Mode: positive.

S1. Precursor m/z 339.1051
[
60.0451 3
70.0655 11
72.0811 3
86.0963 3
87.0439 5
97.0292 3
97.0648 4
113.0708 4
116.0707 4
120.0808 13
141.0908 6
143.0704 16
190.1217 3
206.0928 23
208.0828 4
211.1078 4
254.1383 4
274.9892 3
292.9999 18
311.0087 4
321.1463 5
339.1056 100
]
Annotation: Small ions: 120.0808 C8H10N+, 116.0707 C5H10NO2+, 113.0708 C5H9N2O+, 97.0292 C5H5O2+, 87.0439 C4H7O2+, 86.0963 C5H12N+, 72.0811 C4H10N+, 70.0655 C4H8N+, 60.0451 C2H6NO+. It comes off at 0.5 min.

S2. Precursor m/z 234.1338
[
56.0500 9 "C3H6N+"
72.9374 6
74.0603 100 "C3H8NO+"
75.0636 6
86.0966 23 "C5H12N+"
99.0441 20 "C5H7O2+"
113.0597 9 "C6H9O2+"
113.9637 43
130.9790 9
131.9743 22
132.1019 26 "C6H14NO2+"
146.0269 8
148.9895 13
153.0911 8 "C9H13O2+ (CH7NO3 lost)"
181.0860 19 "C10H13O3+ (2 H2O + NH3 lost)"
187.1444 18
193.9303 8
199.0966 19 "C10H15O4+ (H2O + NH3 lost)"
205.0159 10
207.0318 17
215.0892 11
217.0970 13
]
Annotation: Best ion formula, uncertain: C10H20NO5+. It comes off at 0.6 min.

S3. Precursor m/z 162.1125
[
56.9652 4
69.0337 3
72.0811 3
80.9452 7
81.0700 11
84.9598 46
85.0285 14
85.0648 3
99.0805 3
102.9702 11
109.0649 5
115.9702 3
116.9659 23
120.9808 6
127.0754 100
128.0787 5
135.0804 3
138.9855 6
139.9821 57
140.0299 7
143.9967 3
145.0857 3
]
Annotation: C7H16NO3+; most likely C7H12O3 as [M+NH4]+. No structure assigned. It comes off at 0.6 min.

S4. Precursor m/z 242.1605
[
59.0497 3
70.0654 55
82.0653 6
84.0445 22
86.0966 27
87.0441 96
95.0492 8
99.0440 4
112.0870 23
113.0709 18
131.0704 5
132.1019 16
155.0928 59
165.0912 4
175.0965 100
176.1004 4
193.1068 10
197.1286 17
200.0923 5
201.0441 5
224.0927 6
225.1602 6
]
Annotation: Small ions: 113.0709 C5H9N2O+. It comes off at 0.6 min.

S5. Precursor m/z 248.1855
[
85.0648 23 "C5H9O+"
86.0601 12
86.0964 19
95.0854 10 "C7H11+"
97.0647 13 "C6H9O+"
99.0440 9 "C5H7O2+"
101.0597 9 "C5H9O2+"
107.0856 10 "C8H11+"
109.0648 42 "C7H9O+"
113.0960 11 "C7H13O+"
121.1010 9 "C9H13+"
125.0964 15 "C8H13O+"
127.0754 32 "C7H11O2+"
149.0962 14 "C10H13O+ (C2H13NO3 lost)"
155.1066 68 "C9H15O2+ (C3H11NO2 lost)"
167.1067 51 "C10H15O2+ (C2H11NO2 lost)"
184.0970 23
185.1171 67 "C10H17O3+ (C2H9NO lost)"
195.1017 13
213.1119 9
215.0890 100
216.0924 35
]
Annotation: C12H26NO4+; most likely C12H22O4 as [M+NH4]+. No structure assigned. It comes off at 0.6 min.

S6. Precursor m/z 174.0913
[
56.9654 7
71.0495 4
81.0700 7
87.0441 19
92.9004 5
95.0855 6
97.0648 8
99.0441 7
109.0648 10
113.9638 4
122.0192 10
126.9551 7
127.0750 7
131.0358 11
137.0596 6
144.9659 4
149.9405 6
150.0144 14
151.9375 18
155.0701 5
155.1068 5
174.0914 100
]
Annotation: Best ion formula, uncertain: C11H12NO+. It comes off at 0.7 min.

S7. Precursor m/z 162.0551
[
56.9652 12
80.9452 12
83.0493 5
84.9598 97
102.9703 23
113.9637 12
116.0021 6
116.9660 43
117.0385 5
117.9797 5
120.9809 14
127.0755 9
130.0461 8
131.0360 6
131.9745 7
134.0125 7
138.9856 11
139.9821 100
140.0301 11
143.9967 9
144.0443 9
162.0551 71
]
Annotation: Likely magnesium adduct ion: MgC3H12N3OS+. It comes off at 0.7 min.

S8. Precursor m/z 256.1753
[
70.0654 3
87.0441 2
89.0597 100 "C4H9O2+"
90.0631 2
98.0601 2
107.0703 2
121.0646 2
133.0859 66 "C6H13O3+"
151.0965 6 "C6H15O4+"
177.1120 7 "C8H17O4+ (C2H9NO2 lost)"
193.0976 3
195.1228 3
215.0569 1
239.1488 52 "C10H23O6+ (NH3 lost)"
240.1528 3
]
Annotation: [M+NH4]+ of C10H22O6; probably pentaethylene glycol, OCCOCCOCCOCCOCCO or a near isomer. Likely class: Organooxygen compounds. It comes off at 0.7 min.
Ranked candidates for C10H22O6 [M+NH4]+: 0.46 pentaethylene glycol, OCCOCCOCCOCCOCCO; 0.54 not listed

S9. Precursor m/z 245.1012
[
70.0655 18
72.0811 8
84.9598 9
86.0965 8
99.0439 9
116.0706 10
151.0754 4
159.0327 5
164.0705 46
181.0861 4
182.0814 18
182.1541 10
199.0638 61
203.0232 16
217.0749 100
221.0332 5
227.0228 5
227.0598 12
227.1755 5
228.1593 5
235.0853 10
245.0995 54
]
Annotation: Small ions: 116.0706 C5H10NO2+, 86.0965 C5H12N+, 72.0811 C4H10N+, 70.0655 C4H8N+. It comes off at 0.7 min.

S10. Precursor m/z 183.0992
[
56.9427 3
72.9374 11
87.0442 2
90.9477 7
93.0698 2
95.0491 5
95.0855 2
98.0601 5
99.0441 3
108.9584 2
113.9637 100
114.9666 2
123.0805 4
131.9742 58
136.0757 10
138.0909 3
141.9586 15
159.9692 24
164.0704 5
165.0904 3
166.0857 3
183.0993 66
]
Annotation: Likely inorganic or metal-containing ion. This scan alone may not settle the call. It comes off at 0.7 min.

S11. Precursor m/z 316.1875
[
70.0654 63 "C4H8N+"
72.0809 8 "C4H10N+"
85.0398 37 "C3H5N2O+"
86.0964 21 "C5H12N+"
87.0442 10
97.0284 6 "C5H5O2+"
99.0443 6 "C5H7O2+"
109.0649 6 "C7H9O+"
116.0705 68 "C5H10NO2+"
137.0710 21 "C7H9N2O+"
140.1067 6 "C8H14NO+"
149.0596 6 "C9H9O2+"
172.9515 7
182.0925 32 "C8H12N3O2+"
183.1124 8 "C9H15N2O2+"
200.1029 100 "C8H14N3O3+"
201.1235 23 "C9H17N2O3+"
203.0224 8
217.0153 6
221.0326 8
298.1723 9
316.1855 71 "C14H26N3O5+ precursor"
]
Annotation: C14H26N3O5+; most likely C14H25N3O5 as [M+H]+. No structure assigned. It comes off at 0.7 min.

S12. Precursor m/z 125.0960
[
55.0183 8 "C3H3O+ (C5H10 lost)"
55.0547 25 "C4H7+ (C4H6O lost)"
56.9652 9
69.0338 14 "C4H5O+ (C4H8 lost)"
69.0702 5 "C5H9+ (C3H4O lost)"
79.0544 16 "C6H7+ (C2H6O lost)"
81.0700 10 "C6H9+ (C2H4O lost)"
83.0492 30 "C5H7O+ (C3H6 lost)"
83.0856 7 "C6H11+ (C2H2O lost)"
84.0444 3
84.9598 100
91.0542 5 "C7H7+ (CH6O lost)"
97.0648 15 "C6H9O+ (C2H4 lost)"
97.1010 3
102.9702 27
105.0699 4
107.0855 50 "C8H11+ (H2O lost)"
108.0443 5
108.0887 3
109.0648 4
120.9808 13
125.0961 37 "C8H13O+ precursor"
]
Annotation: Best ion formula, uncertain: C8H13O+. Likely class: Organooxygen compounds. May be an in-source fragment. It comes off at 0.7 min.

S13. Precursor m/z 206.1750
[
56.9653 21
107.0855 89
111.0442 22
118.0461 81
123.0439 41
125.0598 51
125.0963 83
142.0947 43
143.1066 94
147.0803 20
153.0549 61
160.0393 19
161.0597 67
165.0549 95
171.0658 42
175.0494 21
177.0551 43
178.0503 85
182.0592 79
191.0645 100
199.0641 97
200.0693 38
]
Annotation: C10H24NO3+; most likely C10H20O3 as [M+NH4]+. No structure assigned. Some main peaks are unassigned, so the spectrum may be mixed. It comes off at 0.8 min.

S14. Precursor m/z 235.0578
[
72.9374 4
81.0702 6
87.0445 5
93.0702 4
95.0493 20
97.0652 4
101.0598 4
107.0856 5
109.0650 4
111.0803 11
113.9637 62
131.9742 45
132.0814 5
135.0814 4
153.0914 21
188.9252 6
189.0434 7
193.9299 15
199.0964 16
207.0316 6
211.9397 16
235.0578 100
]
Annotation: Best ion formula, uncertain: C10H12NaO5+. This scan alone may not settle the call. Some main peaks are unassigned, so the spectrum may be mixed. It comes off at 0.8 min.

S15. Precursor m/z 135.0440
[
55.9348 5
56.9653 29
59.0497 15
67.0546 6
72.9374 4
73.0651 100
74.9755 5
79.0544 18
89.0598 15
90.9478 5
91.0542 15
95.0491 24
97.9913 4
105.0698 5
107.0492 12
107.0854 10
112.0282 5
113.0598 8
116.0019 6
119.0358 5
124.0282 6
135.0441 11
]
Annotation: Best ion formula, uncertain: C8H7O2+. Some main peaks are unassigned, so the spectrum may be mixed. It comes off at 0.8 min.

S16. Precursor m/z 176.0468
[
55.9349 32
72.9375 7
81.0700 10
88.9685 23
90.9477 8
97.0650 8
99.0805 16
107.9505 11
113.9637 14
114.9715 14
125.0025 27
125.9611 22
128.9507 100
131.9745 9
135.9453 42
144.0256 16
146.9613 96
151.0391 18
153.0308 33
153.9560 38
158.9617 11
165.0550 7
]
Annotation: Small ions: 97.0650 C6H9O+, 81.0700 C6H9+. It comes off at 0.9 min.

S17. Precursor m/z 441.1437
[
65.0872 6
85.0285 5 "C4H5O2+"
94.0650 19 "C6H8N+"
108.0444 31 "C6H6NO+"
118.0653 8 "C8H8N+"
124.0869 45 "C6H10N3+ from *Nc1nc(C)cc(C)n1"
204.0444 70
254.1011 11
279.0881 10
301.2966 6
441.1427 100 "C18H25N4O7S+ precursor"
]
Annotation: Likely Cc1cc(C)nc(NS(=O)(=O)c2ccc(NC3OC(CO)C(O)C(O)C3O)cc2)n1 (C18H24N4O7S, [M+H]+). It comes off at 0.9 min.
Ranked candidates for C18H24N4O7S [M+H]+: 0.71 Cc1cc(C)nc(NS(=O)(=O)c2ccc(NC3OC(CO)C(O)C(O)C3O)cc2)n1; 0.29 not listed

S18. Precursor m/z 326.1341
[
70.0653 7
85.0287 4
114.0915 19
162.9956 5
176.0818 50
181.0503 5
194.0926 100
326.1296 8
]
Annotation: Losses from the precursor: C5H8O4 to 194.0926. Candidate ion formulas, none certain: C14H20N3O6+, score 0.88. The first would be C14H19N3O6 as [M+H]+. Under C14H20N3O6+: peaks explained: 194.0926 C9H12N3O2+, 181.0503 C9H9O4+, 176.0818 C9H10N3O+, 114.0915 C6H12NO+, 85.0287 C4H5O2+, 70.0653 C4H8N+. It comes off at 0.9 min.

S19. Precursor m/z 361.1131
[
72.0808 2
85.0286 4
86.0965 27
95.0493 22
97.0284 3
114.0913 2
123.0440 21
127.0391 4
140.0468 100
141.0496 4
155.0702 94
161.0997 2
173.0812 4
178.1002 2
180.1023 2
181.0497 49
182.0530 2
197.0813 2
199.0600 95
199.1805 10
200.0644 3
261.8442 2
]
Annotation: Losses from the precursor: C6H10O5 to 199.0600, C6H12O6 to 181.0497. Small ions: 95.0493 C6H7O+, 86.0965 C5H12N+. It comes off at 0.9 min.

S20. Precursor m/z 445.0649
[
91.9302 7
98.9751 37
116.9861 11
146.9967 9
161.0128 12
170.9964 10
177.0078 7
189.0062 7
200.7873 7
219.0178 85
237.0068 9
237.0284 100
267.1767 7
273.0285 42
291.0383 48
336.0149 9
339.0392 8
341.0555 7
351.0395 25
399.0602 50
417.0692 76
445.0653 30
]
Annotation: Likely metal adduct ion. It comes off at 0.9 min.

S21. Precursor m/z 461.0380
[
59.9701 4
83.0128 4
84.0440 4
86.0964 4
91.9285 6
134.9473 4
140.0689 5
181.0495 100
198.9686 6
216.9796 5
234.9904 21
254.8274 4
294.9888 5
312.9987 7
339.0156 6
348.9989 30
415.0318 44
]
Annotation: Losses from the precursor: CH2O2 to 415.0318. Candidate ion formulas, none certain: C20H14ClN2O9+, score 0.11. It comes off at 0.9 min.

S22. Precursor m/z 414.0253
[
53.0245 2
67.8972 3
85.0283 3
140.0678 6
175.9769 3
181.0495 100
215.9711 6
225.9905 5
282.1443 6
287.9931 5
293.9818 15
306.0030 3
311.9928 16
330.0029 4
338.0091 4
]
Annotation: Candidate ion formulas, none certain: C17H13NNaO8S+, score 0.16. It comes off at 0.9 min.

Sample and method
Source: Homo sapiens
Mass spectrometer: Q Exactive
Sample: dose: 1 mg feces; method: C18 RP-UHPLC Q Exactive positive; material: feces
Project: Mass Spectrometric Assessment of Swabs Used for Sample Collection
